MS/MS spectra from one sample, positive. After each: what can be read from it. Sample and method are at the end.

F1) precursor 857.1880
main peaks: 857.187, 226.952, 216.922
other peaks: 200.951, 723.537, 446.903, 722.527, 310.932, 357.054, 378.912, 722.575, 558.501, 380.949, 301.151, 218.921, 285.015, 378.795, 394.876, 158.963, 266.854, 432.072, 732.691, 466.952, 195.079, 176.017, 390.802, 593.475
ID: Likely siloxane background ion. This scan alone may not settle the call. RT = 526 s

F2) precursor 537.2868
main peaks: 439.316 [C27H44NaO3+ loss of H2O4S], 440.319, 441.330 [C27H46NaO3+ loss of O4S], 457.328 [C27H46NaO4+ loss of SO3]
other peaks: 458.328, 459.347, 442.329, 201.161, 148.000, 504.317, 379.296, 255.211, 126.022, 383.318, 384.330, 213.164, 187.149, 215.176, 460.345, 537.279 [C27H46NaO7S+ (precursor)], 161.131, 145.104, 283.239, 147.116, 159.117, 365.312, 366.319, 227.177
ID: Ion C27H46NaO7S+, likely [M+Na]+ of C27H46O7S; structure open. RT = 320 s

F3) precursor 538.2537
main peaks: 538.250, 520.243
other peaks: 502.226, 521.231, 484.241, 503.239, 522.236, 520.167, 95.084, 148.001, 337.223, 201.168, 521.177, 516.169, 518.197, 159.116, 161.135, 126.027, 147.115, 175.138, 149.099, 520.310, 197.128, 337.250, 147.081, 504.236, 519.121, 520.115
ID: Mass differences fit H2O to 520.243. Ranked ion formulas (unconfirmed): C29H36N3O7+, score 0.71. The first would be C29H35N3O7 as [M+H]+. If C29H36N3O7+: peaks explained: 521.231 C29H33N2O7+, 520.243 C29H34N3O6+, 502.226 C29H32N3O5+, 484.241 C26H34N3O6+, 197.128 C10H17N2O2+, 159.116 C12H15+, 147.115 C11H15+, 147.081 C10H11O+, 95.084 C7H11+. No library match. RT = 277 s

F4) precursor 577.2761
main peaks: 577.278 [C32H42NaO8+ (precursor)], 521.206, 203.070 [C12H11O3+], 447.141 [C24H24NaO7+ loss of C8H18O], 373.184
other peaks: 245.079, 355.185 [C20H28NaO4+], 204.070, 199.020 [C6H8NaO6+], 522.178, 374.197, 465.126, 523.220, 522.220, 356.174, 200.950, 448.132, 575.059, 317.134, 355.145, 293.116, 184.058, 395.278, 207.006, 522.067
ID: Ion C32H42NaO8+, likely [M+Na]+ of C32H42O8; structure open. This scan alone may not settle the call. RT = 465 s

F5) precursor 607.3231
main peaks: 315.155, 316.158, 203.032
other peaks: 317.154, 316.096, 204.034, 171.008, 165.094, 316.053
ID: Best ion formula, uncertain: C34H48NaO8+. This scan alone may not settle the call. RT = 402 s

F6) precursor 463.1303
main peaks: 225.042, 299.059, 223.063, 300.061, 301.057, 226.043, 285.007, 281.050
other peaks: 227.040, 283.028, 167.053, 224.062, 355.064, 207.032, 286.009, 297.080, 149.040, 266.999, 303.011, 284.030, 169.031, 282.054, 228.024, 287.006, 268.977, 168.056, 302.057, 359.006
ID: Formula: undetermined. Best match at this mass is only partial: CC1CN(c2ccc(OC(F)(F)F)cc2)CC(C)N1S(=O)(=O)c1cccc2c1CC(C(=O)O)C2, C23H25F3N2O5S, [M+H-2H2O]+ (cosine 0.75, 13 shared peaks). RT = 428 s

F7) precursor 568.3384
main peaks: 184.073 [C5H15NO4P+], 566.292, 568.339 [C30H51NO7P+ (precursor)], 104.106 [C5H14NO+], 507.237
other peaks: 185.068, 146.985, 124.999 [C2H6O4P+], 171.109, 516.183, 201.164 [C15H21+], 508.228, 550.312, 507.199, 119.081, 553.211, 481.238, 133.068, 516.112, 176.994, 200.145, 146.952, 147.979, 207.992, 155.012, 175.149, 117.071, 159.105
ID: Likely the lipid LPC 22:6 (C30H50NO7P, [M+H]+). RT = 350 s

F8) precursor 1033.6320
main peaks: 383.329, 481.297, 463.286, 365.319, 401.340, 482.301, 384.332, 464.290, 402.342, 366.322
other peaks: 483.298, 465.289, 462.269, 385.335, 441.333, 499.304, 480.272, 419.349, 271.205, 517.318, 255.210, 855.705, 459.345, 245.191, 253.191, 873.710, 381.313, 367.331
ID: Best ion formula, uncertain: C54H97O14S2+. RT = 325 s

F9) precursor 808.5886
main peaks: 184.073, 146.981, 625.518, 808.578 [C46H83NO8P+ (precursor)], 626.516, 749.510 [C43H74O8P+ loss of C3H9N], 603.511, 750.506 [C42H73NO8P+ loss of C4H10], 604.535 [C35H75NO4P+]
other peaks: 751.493, 625.432, 164.993 [C4H6O5P+], 109.100 [C8H13+], 192.005 [C5H7NO5P+], 207.978, 465.238 [C25H38O6P+], 123.118 [C9H15+], 627.516, 263.230, 148.990, 189.138, 241.044 [C7H14O7P+], 262.156, 370.873, 444.175, 191.944, 506.359 [C26H53NO6P+], 629.422
ID: Ion C46H83NO8P+, likely [M+H]+ of C46H82NO8P; structure open. Likely class: Glycerophospholipids. RT = 444 s

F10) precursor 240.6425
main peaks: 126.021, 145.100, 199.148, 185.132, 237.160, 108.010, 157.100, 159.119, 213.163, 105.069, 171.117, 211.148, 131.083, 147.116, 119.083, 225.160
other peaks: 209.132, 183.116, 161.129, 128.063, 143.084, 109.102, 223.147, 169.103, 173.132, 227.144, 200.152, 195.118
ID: Formula: undetermined. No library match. RT = 244 s

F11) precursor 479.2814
main peaks: 381.312 [C27H41O+ loss of H2O4S], 161.135 [C9H21S+], 245.226, 382.311, 381.251, 149.128, 161.091, 133.099 [C10H13+], 163.106
other peaks: 175.111 [C12H15O+], 147.117 [C11H15+], 175.091, 95.086 [C7H11+], 157.100 [C12H13+], 109.098, 111.115, 119.081, 208.045, 399.311, 159.118 [C9H19S+], 175.149 [C13H19+], 162.134, 163.154, 246.235, 339.263, 203.181 [C12H27S+], 211.141, 216.179
ID: Best ion formula, uncertain: C27H43O5S+. RT = 376 s

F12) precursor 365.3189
main peaks: 365.316 [C27H41+ (precursor)], 281.225 [C21H29+ loss of C6H12], 159.115 [C12H15+], 173.132 [C13H17+ loss of C14H24], 199.145, 145.101 [C11H13+], 201.163 [C15H21+ loss of C12H20], 213.167, 187.148 [C14H19+ loss of C13H22], 215.178 [C16H23+ loss of C11H18], 253.194 [C19H25+ loss of C8H16], 147.116 [C11H15+], 161.131 [C12H17+], 255.210 [C19H27+ loss of C8H14], 227.181, 107.086 [C8H11+], 119.084 [C9H11+], 109.101 [C8H13+], 133.100 [C10H13+], 282.225, 121.101 [C9H13+], 171.118, 157.101 [C12H13+], 254.202, 185.133 [C14H17+ loss of C13H24], 239.178 [C18H23+ loss of C9H18], 257.227 [C19H29+ loss of C8H12], 135.117 [C10H15+]
ID: Best ion formula, uncertain: C27H41+. RT = 324 s

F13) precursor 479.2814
main peaks: 126.021, 159.116 [C12H15+], 161.134 [C9H21S+], 381.309, 119.087, 201.163 [C15H21+], 105.069 [C8H9+], 199.149 [C15H19+], 135.116 [C10H15+], 149.135, 121.100 [C9H13+], 339.260, 269.194 [C16H29OS+], 213.165 [C13H25S+], 109.101 [C8H13+], 271.203 [C19H27O+], 215.171, 149.091, 177.129 [C9H21OS+], 133.099 [C10H13+], 147.113, 185.131 [C14H17+], 173.129, 208.065, 211.142, 145.089, 297.209, 95.087
ID: Best ion formula, uncertain: C27H43O5S+. This scan alone may not settle the call. RT = 312 s

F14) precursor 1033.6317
main peaks: 481.296, 383.328 [C27H43O+], 463.287, 365.319, 401.340, 482.300, 384.333, 464.288, 366.321, 402.343
other peaks: 483.299, 465.285, 462.268, 441.331 [C29H45O3+], 419.348 [C27H47O3+], 517.312, 385.336, 873.720, 459.337, 855.711, 499.300, 381.313, 480.279, 837.693, 463.155, 245.191, 403.347, 953.672
ID: Best ion formula, uncertain: C54H97O14S2+. RT = 324 s

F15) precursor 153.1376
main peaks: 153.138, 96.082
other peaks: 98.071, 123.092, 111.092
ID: Ion formula C9H17N2+; adduct and structure open. RT = 489 s

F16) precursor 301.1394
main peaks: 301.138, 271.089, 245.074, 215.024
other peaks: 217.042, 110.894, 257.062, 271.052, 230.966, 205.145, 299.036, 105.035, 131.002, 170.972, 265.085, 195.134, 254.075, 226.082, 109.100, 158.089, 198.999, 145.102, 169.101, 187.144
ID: Best ion formula, uncertain: C16H22NaO4+. This scan alone may not settle the call. RT = 383 s

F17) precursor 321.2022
main peaks: 321.203 [C17H30NaO4+ (precursor)], 209.077 [C9H14NaO4+ loss of C8H16]
other peaks: 210.079, 132.053, 187.126
ID: Best ion formula, uncertain: C17H30NaO4+. This scan alone may not settle the call. RT = 372 s.
Structure candidates for C17H30O4 [M+Na]+, most likely first: 2-dodecyl-3-methylbut-2-enedioic acid, CCCCCCCCCCCCC(C(=O)O)=C(C)C(=O)O: 10%; none of these: 90%

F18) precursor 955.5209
main peaks: 478.261, 479.259, 353.246, 464.291 [C33H38NO+], 480.271, 335.236
other peaks: 460.241, 354.258, 465.292, 480.224, 339.270 [C21H39OS+], 466.278, 317.223, 399.327, 426.292, 461.253, 225.162, 522.299, 426.274, 478.153, 145.101, 336.234, 425.286, 538.262, 342.178, 381.291, 161.137, 321.270
ID: Ion C52H79N2O10S2+, likely [2M+H]+ of C26H39NO5S; structure open. Another ion of the same compound would help confirm this. RT = 284 s

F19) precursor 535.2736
main peaks: 462.264, 337.252, 463.267, 484.250, 148.004, 518.223, 500.216, 520.271, 480.277, 502.257, 413.264, 319.242, 464.267, 208.063, 338.254
other peaks: 227.141, 126.022, 395.254, 481.278, 501.217, 519.232 [C26H40NaO7S+ loss of CH4], 209.133, 320.245, 199.146, 213.164, 352.159, 359.232, 485.259
ID: Best ion formula, uncertain: C27H44NaO7S+. Another ion of the same compound would help confirm this. RT = 253 s

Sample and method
Source given for the study: animalia
Mass spectrometer: maXis
Preparation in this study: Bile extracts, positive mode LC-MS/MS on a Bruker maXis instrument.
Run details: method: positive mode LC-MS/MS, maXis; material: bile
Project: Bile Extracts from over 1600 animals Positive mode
